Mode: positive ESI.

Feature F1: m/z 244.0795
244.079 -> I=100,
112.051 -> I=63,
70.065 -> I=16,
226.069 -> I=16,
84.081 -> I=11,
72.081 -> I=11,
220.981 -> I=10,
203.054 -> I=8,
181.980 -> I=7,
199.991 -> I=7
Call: Ion C8H15NNaO6+, likely [M+Na]+ of C8H15NO6; structure open. Retention time: 16 s.

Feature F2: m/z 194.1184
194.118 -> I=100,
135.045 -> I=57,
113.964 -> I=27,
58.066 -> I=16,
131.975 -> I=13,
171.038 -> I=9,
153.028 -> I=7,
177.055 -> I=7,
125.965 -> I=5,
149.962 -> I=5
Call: Ion C11H16NO2+, likely [M+H]+ of C11H15NO2; structure open. Retention time: 8 s.
Assigned peaks: 194.118: precursor | 135.045: C8H7O2+ loss of C3H9N | 58.066: C3H8N+

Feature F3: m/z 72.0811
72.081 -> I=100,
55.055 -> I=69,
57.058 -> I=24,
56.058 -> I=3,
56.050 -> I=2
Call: Ion C4H10N+, likely [M+H]+ of C4H9N; structure open. Retention time: 6 s.
Assigned peaks: 72.081: precursor | 55.055: C4H7+ loss of NH3

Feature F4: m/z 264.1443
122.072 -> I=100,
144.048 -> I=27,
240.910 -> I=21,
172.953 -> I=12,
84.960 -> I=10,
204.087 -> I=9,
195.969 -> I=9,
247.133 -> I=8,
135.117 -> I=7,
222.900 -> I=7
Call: Fragments with one fitting formula: 122.072 C6H8N3+. No confident formula. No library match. Retention time: 6 s.

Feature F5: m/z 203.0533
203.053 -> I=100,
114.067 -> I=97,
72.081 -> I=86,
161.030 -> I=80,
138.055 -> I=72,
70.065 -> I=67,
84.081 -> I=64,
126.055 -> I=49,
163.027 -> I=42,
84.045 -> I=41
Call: Fragments with one fitting formula: 138.055 C7H8NO2+, 126.055 C6H8NO2+, 84.045 C4H6NO+. No confident formula. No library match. Retention time: 17 s.

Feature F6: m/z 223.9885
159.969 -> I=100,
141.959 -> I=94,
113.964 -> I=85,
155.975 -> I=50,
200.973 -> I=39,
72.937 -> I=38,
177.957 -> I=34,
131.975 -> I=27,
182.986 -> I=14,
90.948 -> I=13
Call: Reads as inorganic or metal-containing ion. Retention time: 4 s.

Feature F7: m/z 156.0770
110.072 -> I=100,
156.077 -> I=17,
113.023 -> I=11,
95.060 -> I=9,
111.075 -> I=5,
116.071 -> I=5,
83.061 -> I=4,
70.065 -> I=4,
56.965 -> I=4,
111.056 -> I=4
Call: [M+H]+ of C6H9N3O2, probably histidine, NC(Cc1c[nH]cn1)C(=O)O. Likely class: Carboxylic acids and derivatives. Retention time: 15 s.
Ranked candidates for C6H9N3O2 [M+H]+: histidine, NC(Cc1c[nH]cn1)C(=O)O 79% | other 21%
Assigned peaks: 156.077: precursor | 116.071: C5H10NO2+ loss of CN2 | 110.072: C5H8N3+ histidine immonium | 95.060: C5H7N2+ loss of CH3NO2

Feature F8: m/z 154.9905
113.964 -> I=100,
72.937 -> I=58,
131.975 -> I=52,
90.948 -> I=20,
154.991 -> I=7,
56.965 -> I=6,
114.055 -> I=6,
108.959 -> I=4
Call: Reads as inorganic or metal-containing ion. Retention time: 7 s.

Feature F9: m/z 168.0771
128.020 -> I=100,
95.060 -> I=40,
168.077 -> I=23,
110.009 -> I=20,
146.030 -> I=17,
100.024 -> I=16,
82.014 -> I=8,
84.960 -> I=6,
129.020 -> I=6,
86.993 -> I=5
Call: Ion formula C7H10N3O2+; adduct and structure open. Much of the strong signal is not assigned to this ion. Retention time: 14 s.

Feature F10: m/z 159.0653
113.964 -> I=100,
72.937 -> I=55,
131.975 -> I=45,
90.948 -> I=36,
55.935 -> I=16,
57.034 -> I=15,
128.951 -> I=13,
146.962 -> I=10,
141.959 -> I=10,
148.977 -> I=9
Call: Ion formula C7H11O4+; adduct and structure open. May be an in-source fragment. Much of the strong signal is not assigned to this ion. Retention time: 3 s.

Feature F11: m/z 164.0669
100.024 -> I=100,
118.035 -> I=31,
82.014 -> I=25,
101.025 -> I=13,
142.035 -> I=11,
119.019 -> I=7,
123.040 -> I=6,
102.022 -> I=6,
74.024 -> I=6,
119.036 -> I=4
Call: Likely magnesium adduct ion: MgC6H10N3O+. Retention time: 18 s.

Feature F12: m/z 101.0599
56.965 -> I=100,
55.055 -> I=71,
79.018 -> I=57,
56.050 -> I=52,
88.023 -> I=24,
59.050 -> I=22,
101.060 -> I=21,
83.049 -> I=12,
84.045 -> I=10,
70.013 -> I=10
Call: Ion C5H9O2+, likely [M+H]+ of C5H8O2; structure open. Much of the strong signal is not assigned to this ion. Retention time: 16 s.

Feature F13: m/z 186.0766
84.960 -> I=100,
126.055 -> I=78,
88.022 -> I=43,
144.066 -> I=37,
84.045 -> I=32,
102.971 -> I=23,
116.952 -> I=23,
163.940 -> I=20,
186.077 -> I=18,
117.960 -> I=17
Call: Ion formula C8H12NO4+; adduct and structure open. Another ion of the same compound would help confirm this. Much of the strong signal is not assigned to this ion. Retention time: 6 s.

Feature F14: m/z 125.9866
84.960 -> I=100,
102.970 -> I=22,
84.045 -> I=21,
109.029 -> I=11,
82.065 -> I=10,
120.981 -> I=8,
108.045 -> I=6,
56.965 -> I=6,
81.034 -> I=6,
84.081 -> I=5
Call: Likely calcium adduct ion: CaC3H4NO2+. Retention time: 10 s.

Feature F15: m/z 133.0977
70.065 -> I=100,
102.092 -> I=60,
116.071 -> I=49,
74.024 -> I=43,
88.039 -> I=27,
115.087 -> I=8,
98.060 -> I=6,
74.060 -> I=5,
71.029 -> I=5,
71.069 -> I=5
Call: Ion formula C5H13N2O2+; adduct and structure open. A better scan would help confirm this. Retention time: 15 s.
Assigned peaks: 116.071: C5H10NO2+ loss of NH3 | 115.087: C5H11N2O+ loss of H2O | 98.060: C5H8NO+ loss of H2O + NH3 | 88.039: C3H6NO2+ loss of C2H7N | 74.060: C3H8NO+ loss of C2H5NO | 74.024: C2H4NO2+ loss of C3H9N | 70.065: C4H8N+ loss of CH5NO2

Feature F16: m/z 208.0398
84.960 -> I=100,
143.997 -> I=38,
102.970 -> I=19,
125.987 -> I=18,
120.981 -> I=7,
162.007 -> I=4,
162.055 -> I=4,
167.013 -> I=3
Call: Likely calcium adduct ion: CaC7H10N3O2+. Retention time: 8 s.

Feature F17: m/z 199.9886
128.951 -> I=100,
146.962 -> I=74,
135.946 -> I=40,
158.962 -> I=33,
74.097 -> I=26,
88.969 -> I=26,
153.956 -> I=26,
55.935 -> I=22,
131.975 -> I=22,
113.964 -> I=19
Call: Reads as inorganic or metal-containing ion. Retention time: 7 s.

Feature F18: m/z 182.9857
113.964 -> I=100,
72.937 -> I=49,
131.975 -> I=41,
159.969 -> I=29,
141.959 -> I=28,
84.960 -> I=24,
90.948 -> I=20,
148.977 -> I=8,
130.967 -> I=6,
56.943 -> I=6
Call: Reads as inorganic or metal-containing ion. Retention time: 4 s.

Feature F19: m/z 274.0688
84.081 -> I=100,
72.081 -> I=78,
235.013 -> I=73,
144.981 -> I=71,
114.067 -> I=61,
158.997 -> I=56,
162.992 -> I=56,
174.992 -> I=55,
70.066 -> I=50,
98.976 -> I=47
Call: Fragments with one fitting formula: 114.067 C4H8N3O+, 84.081 C5H10N+, 72.081 C4H10N+, 70.066 C4H8N+. No confident formula. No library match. Retention time: 17 s.

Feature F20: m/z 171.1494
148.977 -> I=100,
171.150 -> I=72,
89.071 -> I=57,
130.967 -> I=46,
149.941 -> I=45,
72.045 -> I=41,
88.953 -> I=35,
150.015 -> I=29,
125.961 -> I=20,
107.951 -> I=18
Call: Best ion formula, uncertain: C9H19N2O+. Much of the strong signal is not assigned to this ion. Retention time: 7 s.

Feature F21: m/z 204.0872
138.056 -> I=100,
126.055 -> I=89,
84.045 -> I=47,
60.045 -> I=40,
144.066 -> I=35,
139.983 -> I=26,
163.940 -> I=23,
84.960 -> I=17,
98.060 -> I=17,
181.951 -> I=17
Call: [M+H-H2O]+ of C8H15NO6; a weak lead is N-acetylglucosamine, CC(=O)NC1C(O)OC(CO)C(O)C1O or something close to it. Retention time: 7 s.
Ranked candidates: N-acetylglucosamine, CC(=O)NC1C(O)OC(CO)C(O)C1O as [M+H-H2O]+ 10% | N-Acetyl-glucopyranosylamine, CC(=O)NC1OC(CO)C(O)C(O)C1O as [M+H-H2O]+ 8% | CC1=NC2C(O1)OC(CO)C(O)C2O as [M+H]+ 6% | N-Acetyl-D-Mannosamine, CC(=O)NC(C=O)C(O)C(O)C(O)CO as [M+H-H2O]+ 4% | other 72%
Assigned peaks: 144.066: C6H10NO3+ loss of C2H4O2 | 138.056: C7H8NO2+ loss of CH6O3 | 126.055: C6H8NO2+ loss of C2H6O3 | 98.060: C5H8NO+ | 84.045: C4H6NO+ | 60.045: C2H6NO+

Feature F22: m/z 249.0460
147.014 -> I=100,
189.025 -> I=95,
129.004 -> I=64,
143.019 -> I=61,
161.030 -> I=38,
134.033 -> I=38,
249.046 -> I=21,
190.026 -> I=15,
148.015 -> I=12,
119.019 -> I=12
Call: Neutral losses: C2H4O2 to 189.025. No confident formula. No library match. Retention time: 18 s.

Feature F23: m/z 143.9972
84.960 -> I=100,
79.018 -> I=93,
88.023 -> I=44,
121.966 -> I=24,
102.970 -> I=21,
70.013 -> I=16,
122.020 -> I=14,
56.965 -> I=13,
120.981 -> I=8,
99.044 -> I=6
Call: Fragments with one fitting formula: 79.018 C5H3O+. No confident formula. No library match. Retention time: 6 s.

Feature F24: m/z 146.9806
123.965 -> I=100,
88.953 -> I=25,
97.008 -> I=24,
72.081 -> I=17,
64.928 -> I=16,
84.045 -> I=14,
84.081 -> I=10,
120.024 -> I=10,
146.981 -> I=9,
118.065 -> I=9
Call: No confident formula. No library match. Retention time: 8 s.

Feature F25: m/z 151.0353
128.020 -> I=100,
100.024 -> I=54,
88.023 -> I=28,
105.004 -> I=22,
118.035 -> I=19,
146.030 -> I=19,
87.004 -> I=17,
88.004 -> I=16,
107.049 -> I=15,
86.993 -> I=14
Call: Likely magnesium adduct ion: MgC5H7N2O2+. A better scan would help confirm this. Retention time: 13 s.

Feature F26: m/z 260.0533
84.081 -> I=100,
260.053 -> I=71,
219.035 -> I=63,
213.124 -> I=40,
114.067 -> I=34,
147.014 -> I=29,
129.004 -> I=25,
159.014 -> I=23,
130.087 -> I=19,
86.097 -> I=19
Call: Best ion formula, uncertain: C6H15NO8P+. This spectrum alone may not be enough to confirm it. Retention time: 16 s.

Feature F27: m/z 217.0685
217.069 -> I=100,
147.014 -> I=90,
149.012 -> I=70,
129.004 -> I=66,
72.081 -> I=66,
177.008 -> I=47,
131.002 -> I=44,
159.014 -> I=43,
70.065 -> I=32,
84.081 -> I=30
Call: Fragments with one fitting formula: 70.065 C4H8N+. No confident formula. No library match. Retention time: 16 s.

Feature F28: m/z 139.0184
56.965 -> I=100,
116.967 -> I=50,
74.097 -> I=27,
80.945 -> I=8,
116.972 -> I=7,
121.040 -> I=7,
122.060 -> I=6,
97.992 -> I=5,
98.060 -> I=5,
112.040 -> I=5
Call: Likely calcium adduct ion: CaC4H7N2O+. Retention time: 6 s.

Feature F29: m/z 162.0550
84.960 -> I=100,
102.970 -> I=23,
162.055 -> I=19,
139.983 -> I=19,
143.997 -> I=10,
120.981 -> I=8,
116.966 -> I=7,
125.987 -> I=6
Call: Reads as metal adduct ion. Retention time: 7 s.

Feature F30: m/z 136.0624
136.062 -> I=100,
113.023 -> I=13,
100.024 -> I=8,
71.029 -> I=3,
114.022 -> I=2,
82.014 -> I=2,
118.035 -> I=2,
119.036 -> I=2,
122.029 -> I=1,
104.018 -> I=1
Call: Ion formula C5H6N5+; adduct and structure open. Retention time: 17 s.

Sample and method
Species: Mus musculus
Acquired on: Q-Exactive
This injection: material: feces
Data set: assorted dataset
